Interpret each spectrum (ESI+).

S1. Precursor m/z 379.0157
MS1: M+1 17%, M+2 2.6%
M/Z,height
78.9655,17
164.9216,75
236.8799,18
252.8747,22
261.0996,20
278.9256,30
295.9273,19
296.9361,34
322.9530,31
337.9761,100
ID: Likely inorganic or metal-containing ion. Estimated probability 0.65. It comes off at 1282 s. CE 25.

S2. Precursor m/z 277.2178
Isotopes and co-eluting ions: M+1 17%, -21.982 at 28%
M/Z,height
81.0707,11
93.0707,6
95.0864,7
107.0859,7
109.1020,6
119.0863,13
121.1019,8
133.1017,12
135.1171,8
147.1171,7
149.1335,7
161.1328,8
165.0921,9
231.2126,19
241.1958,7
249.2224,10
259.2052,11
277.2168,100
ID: Mass differences fit CH2O2 to 231.2126. By mass alone: 149.1335 C11H17+, 121.1019 C9H13+, 119.0863 C9H11+, 109.1020 C8H13+, 107.0859 C8H11+, 95.0864 C7H11+, 93.0707 C7H9+, 81.0707 C6H9+. It comes off at 1283 s. CE 25.

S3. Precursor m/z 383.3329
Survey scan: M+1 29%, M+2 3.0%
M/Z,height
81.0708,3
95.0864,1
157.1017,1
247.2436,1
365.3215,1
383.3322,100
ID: [M+H]+ of C27H42O; a weak lead is 3,5-cholestadien-7-one, CC(C)CCCC(C)C1CCC2C3C(=O)C=C4C=CCCC4(C)C3CCC12C or something close to it. Likely class: Steroids and steroid derivatives. Estimated probability 0.52. It comes off at 1283 s. CE 25.
Peaks: 383.3322 = C27H43O+ precursor | 247.2436 = C18H31+ (loss of C9H12O) | 157.1017 = C12H13+ | 95.0864 = C7H11+ | 81.0708 = C6H9+

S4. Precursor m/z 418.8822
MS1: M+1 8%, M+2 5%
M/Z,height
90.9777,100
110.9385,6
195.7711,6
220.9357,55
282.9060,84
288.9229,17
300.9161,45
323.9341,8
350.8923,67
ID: Likely inorganic or metal-containing ion. Estimated probability 0.80. It comes off at 1283 s. CE 25.

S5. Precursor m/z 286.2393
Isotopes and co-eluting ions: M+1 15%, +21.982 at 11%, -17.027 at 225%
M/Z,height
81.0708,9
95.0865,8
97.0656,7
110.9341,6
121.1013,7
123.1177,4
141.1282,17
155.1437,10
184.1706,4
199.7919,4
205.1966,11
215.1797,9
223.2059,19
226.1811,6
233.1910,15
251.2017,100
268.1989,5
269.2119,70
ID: C16H32NO3+; most likely C16H28O3 as [M+NH4]+. No structure assigned. It comes off at 1284 s. CE 25.

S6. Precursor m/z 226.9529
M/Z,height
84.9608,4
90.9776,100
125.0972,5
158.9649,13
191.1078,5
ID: Reads as salt cluster ion (C3HO4F3Na3+). Estimated probability 0.97. The spectrum may be mixed. It comes off at 1284 s. CE 25.

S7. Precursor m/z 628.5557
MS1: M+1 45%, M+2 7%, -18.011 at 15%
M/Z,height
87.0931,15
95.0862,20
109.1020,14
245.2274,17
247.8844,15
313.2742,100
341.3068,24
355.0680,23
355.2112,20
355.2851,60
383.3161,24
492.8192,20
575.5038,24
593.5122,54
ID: Ion formula C37H74NO6+; adduct and structure open. A better scan would help confirm this. It comes off at 1284 s. CE 25.

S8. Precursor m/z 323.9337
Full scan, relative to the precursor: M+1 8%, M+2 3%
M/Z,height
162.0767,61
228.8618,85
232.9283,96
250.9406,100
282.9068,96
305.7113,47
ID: Likely inorganic or metal-containing ion. Estimated probability 0.80. It comes off at 1284 s. CE 25.

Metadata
Sample origin: Mus musculus
Mass spectrometer: Thermo Q Exactive Plus Orbitrap
Genotype: wild type
Treatment: normal diet
Method: positive mode, reversed phase C18
Time: 16 weeks
Material: liver
Sample: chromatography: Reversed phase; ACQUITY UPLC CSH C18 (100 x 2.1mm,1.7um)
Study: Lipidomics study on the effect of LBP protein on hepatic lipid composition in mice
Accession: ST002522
